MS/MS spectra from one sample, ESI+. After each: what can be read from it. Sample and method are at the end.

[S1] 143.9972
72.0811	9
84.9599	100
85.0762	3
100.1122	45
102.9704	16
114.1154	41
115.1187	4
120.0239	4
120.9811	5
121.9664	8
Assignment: Formula: undetermined. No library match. Eluted at 2.4 min.

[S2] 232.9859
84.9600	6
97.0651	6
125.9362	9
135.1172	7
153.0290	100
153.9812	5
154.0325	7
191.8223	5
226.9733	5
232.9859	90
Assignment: Neutral losses: SO3 to 153.0290. Formula: undetermined. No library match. Eluted at 2.5 min.

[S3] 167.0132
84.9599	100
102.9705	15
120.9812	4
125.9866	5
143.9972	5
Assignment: Reads as inorganic or metal-containing ion. Eluted at 2.5 min.

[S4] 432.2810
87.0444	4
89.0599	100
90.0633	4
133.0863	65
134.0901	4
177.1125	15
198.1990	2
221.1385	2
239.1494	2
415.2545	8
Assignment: Likely Nonaethylene glycol, OCCOCCOCCOCCOCCOCCOCCOCCOCCO (C18H38O10, [M+NH4]+). Eluted at 2.5 min.
Ranked candidates for C18H38O10 [M+NH4]+: Nonaethylene glycol, OCCOCCOCCOCCOCCOCCOCCOCCOCCO 0.87; none of these 0.13
Peak assignments: 415.2545: C18H39O10+ (NH3 lost); 177.1125: C8H17O4+ from *CCOCCOCCOCCO; 133.0863: C6H13O3+ from *CCOCCOCCO; 89.0599: C4H9O2+ from *CCOCCO; 87.0444: C4H7O2+

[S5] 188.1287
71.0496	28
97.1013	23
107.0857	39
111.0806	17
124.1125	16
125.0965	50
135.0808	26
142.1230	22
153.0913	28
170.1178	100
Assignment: [M+H]+ of C9H17NO3; best candidate, uncertain: 9-amino-9-oxononanoic acid, NC(=O)CCCCCCCC(=O)O. Likely class: Fatty Acyls. Eluted at 2.5 min.
Ranked candidates for C9H17NO3 [M+H]+: 9-amino-9-oxononanoic acid, NC(=O)CCCCCCCC(=O)O 0.50; 8-amino-7-oxononanoic acid, CC(N)C(=O)CCCCCC(=O)O 0.07; 8-amino-2-methyl-8-oxooctanoic acid, CC(CCCCCC(N)=O)C(=O)O 0.05; none of these 0.38
Peak assignments: 170.1178: C9H16NO2+ (H2O lost); 153.0913: C9H13O2+ (H2O + NH3 lost); 142.1230: C8H16NO+ (CH2O2 lost); 135.0808: C9H11O+ (2 H2O + NH3 lost); 125.0965: C8H13O+ (CH5NO2 lost); 124.1125: C8H14N+ (CH2O2 + H2O lost); 111.0806: C7H11O+ (C2H7NO2 lost); 107.0857: C8H11+ (CH7NO3 lost); 97.1013: C7H13+ (C2H5NO3 lost); 71.0496: C4H7O+

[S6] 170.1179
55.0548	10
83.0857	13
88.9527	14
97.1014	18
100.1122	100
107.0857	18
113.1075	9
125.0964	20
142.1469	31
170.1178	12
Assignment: C9H16NO2+; most likely C9H15NO2 as [M+H]+. No structure assigned. Eluted at 2.5 min.
Peak assignments: 170.1178: C9H16NO2+ precursor; 125.0964: C8H13O+ (CH3NO lost); 107.0857: C8H11+ (CH5NO2 lost); 100.1122: C6H14N+ (C3H2O2 lost); 97.1014: C7H13+ (C2H3NO2 lost); 83.0857: C6H11+ (C3H5NO2 lost); 55.0548: C4H7+

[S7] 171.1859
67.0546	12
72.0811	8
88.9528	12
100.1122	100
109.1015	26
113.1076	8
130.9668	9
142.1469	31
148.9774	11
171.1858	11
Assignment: C10H23N2+; most likely C10H22N2 as [M+H]+. No structure assigned. Eluted at 2.5 min.
Peak assignments: 171.1858: C10H23N2+ precursor; 113.1076: C6H13N2+ (C4H10 lost); 100.1122: C6H14N+ (C4H9N lost); 72.0811: C4H10N+ (C6H13N lost); 67.0546: C5H7+

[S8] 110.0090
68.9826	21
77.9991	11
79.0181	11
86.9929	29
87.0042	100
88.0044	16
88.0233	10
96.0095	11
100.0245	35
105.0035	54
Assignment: Likely magnesium adduct ion: MgC3H4NO2+. Eluted at 2.6 min.

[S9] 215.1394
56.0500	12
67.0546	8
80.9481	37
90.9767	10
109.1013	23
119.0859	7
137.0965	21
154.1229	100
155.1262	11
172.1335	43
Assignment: [M+H]+ of C10H18N2O3; best candidate, uncertain: Dethiobiotin, CC1NC(=O)NC1CCCCCC(=O)O. Eluted at 2.6 min.
Ranked candidates for C10H18N2O3 [M+H]+: Dethiobiotin, CC1NC(=O)NC1CCCCCC(=O)O 0.61; 2-[1-[(carbamoylamino)methyl]cyclohexyl]acetic acid, NC(=O)NCC1(CC(=O)O)CCCCC1 0.10; none of these 0.29
Peak assignments: 172.1335: C9H18NO2+ (HNCO lost); 154.1229: C9H16NO+ (CH3NO2 lost); 137.0965: C9H13O+ (CH6N2O2 lost); 119.0859: C9H11+ (CH8N2O3 lost); 109.1013: C8H13+; 67.0546: C5H7+; 56.0500: C3H6N+

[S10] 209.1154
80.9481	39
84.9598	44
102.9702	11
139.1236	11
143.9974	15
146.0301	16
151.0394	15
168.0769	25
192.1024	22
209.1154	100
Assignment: By mass alone: 168.0769 C7H10N3O2+, 139.1236 C8H15N2+. Formula: undetermined. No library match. Eluted at 2.6 min.

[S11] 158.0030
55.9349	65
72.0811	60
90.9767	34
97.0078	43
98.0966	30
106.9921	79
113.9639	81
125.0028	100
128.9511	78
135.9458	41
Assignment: Reads as inorganic or metal-containing ion. This scan alone may not settle the call. Eluted at 2.6 min.

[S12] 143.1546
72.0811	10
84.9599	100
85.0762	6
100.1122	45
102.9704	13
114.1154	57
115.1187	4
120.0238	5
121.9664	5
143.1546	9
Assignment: C8H19N2+; most likely C8H18N2 as [M+H]+. No structure assigned. Eluted at 2.6 min.
Peak assignments: 143.1546: C8H19N2+ precursor; 100.1122: C6H14N+ (C2H5N lost); 85.0762: C4H9N2+ (C4H10 lost); 72.0811: C4H10N+ (C4H9N lost)

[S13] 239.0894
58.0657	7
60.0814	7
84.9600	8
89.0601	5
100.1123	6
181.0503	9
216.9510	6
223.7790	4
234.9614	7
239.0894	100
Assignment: The ion is C10H16NaO5+. This ion alone may not settle the call. Eluted at 2.7 min.

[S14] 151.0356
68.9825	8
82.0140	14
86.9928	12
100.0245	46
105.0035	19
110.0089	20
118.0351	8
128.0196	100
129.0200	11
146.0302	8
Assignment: Likely magnesium adduct ion: MgC5H7N2O2+. Eluted at 2.7 min.

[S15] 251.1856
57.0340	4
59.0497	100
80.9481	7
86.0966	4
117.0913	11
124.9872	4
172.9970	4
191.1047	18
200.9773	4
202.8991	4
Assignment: [M+H]+ of C12H26O5; best candidate, uncertain: Tetrapropylene glycol, CC(O)COC(C)COC(C)COC(C)CO. Likely class: Organooxygen compounds. Eluted at 2.8 min.
Ranked candidates for C12H26O5 [M+H]+: Tetrapropylene glycol, CC(O)COC(C)COC(C)COC(C)CO 0.51; CC(O)COC(C)COCC(C)OCC(C)O 0.05; 1-[2-[2-(2-hydroxypropoxy)propoxy]propoxy]propan-2-ol, CC(O)COCC(C)OCC(C)OCC(C)O 0.05; CC(O)COCC(C)OC(C)COCC(C)O 0.05; none of these 0.34
Peak assignments: 117.0913: C6H13O2+; 59.0497: C3H7O+

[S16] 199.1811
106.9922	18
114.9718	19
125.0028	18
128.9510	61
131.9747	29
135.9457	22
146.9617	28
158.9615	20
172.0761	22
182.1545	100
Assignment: Tentative composition C11H23N2O+. This ion alone may not settle the call. Some main peaks are unassigned, so the spectrum may be mixed. Eluted at 2.8 min.

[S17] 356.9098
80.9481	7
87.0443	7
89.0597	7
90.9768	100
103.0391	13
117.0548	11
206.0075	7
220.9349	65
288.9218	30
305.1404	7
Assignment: By mass alone: 117.0548 C5H9O3+, 103.0391 C4H7O3+, 89.0597 C4H9O2+, 87.0443 C4H7O2+. Formula: undetermined. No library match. Eluted at 2.8 min.

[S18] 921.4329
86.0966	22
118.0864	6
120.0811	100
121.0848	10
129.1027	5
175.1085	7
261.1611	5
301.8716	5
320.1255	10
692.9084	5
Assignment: By mass alone: 120.0811 C8H10N+, 118.0864 C5H12NO2+, 86.0966 C5H12N+. Formula: undetermined. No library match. Eluted at 2.9 min.

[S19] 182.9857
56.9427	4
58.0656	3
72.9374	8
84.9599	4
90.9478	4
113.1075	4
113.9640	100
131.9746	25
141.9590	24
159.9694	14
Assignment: Reads as inorganic or metal-containing ion. Eluted at 2.9 min.

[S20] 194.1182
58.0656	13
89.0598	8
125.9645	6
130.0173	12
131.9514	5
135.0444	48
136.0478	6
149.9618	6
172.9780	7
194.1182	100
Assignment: Tentative composition C11H16NO2+. Eluted at 2.9 min.
Ranked candidates for C11H16NO2 [M]+: (3-carboxyphenyl)methyl-trimethylazanium, C[N+](C)(C)Cc1cccc(C(=O)O)c1 0.40; (4-carboxyphenyl)methyl-trimethylazanium, C[N+](C)(C)Cc1ccc(C(=O)O)cc1 0.05; none of these 0.55
Peak assignments: 194.1182: C11H16NO2+ precursor; 135.0444: C8H7O2+ (C3H9N lost); 58.0656: C3H8N+

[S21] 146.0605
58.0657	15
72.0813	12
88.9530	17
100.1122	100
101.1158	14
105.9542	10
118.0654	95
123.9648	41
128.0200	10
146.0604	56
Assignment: The ion is C9H8NO+. Eluted at 2.9 min.

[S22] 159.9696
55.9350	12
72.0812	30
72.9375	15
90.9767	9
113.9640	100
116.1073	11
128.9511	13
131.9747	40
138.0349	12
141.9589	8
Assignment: Reads as inorganic or metal-containing ion. Eluted at 2.9 min.

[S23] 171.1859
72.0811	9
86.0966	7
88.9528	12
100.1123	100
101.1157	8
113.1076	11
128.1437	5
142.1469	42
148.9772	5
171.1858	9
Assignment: C10H23N2+; most likely C10H22N2 as [M+H]+. No structure assigned. Eluted at 3.1 min.
Ranked candidates for C10H22N2 [M+H]+: N,N,N',N'-tetraethylethene-1,2-diamine, CCN(C=CN(CC)CC)CC 0.17; none of these 0.83
Peak assignments: 171.1858: C10H23N2+ precursor; 128.1437: C8H18N+ (C2H5N lost); 113.1076: C6H13N2+ (C4H10 lost); 100.1123: C6H14N+ (C4H9N lost); 86.0966: C5H12N+ (C5H11N lost); 72.0811: C4H10N+ (C6H13N lost)

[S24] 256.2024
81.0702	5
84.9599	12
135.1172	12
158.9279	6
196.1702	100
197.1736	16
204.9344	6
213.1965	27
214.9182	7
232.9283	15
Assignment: Neutral losses: HNCO to 213.1965. By mass alone: 135.1172 C10H15+, 81.0702 C6H9+. Ranked ion formulas (unconfirmed): C13H26N3O2+ 0.26. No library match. Eluted at 3.1 min.

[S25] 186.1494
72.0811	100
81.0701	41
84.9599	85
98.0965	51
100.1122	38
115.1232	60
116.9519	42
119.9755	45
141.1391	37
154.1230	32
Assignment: C10H20NO2+; most likely C10H19NO2 as [M+H]+. No structure assigned. Eluted at 3.1 min.

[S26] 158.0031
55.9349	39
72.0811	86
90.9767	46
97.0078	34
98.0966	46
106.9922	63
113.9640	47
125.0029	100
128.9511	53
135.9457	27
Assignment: Formula: undetermined. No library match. Eluted at 3.1 min.

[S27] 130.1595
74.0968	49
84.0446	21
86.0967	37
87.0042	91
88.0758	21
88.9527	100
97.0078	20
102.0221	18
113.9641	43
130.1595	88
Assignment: The ion is C8H20N+. This scan alone may not settle the call. Some main peaks are unassigned, so the spectrum may be mixed. Eluted at 3.2 min.

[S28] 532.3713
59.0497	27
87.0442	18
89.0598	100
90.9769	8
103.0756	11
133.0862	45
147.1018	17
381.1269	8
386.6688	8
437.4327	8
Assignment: C24H54NO11+; most likely C24H50O11 as [M+NH4]+. No structure assigned. Eluted at 3.2 min.
Ranked candidates for C24H50O11 [M+NH4]+: COCCOCCOCCOCCOCCOCCOCCOCCOCCOCCOC(C)C 0.17; none of these 0.83
Peak assignments: 147.1018: C7H15O3+; 133.0862: C6H13O3+; 103.0756: C5H11O2+; 89.0598: C4H9O2+; 87.0442: C4H7O2+; 59.0497: C3H7O+

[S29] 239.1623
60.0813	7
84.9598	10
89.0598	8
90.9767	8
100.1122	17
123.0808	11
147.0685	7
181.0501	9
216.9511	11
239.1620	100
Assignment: Tentative composition C12H24NaO3+. This ion alone may not settle the call. Eluted at 3.2 min.

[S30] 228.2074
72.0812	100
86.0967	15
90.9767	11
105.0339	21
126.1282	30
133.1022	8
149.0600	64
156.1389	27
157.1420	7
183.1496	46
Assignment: Tentative composition C12H26N3O+. This scan alone may not settle the call. Eluted at 3.2 min.
Peak assignments: 183.1496: C10H19N2O+ (C2H7N lost); 156.1389: C9H18NO+ (C3H8N2 lost); 126.1282: C8H16N+; 105.0339: C7H5O+; 86.0967: C5H12N+; 72.0812: C4H10N+

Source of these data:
Species: Homo sapiens
Instrument: Q Exactive
Sample metadata: material: serum
Title: U19 T1000 Serum Untargeted Metabolomics
MassIVE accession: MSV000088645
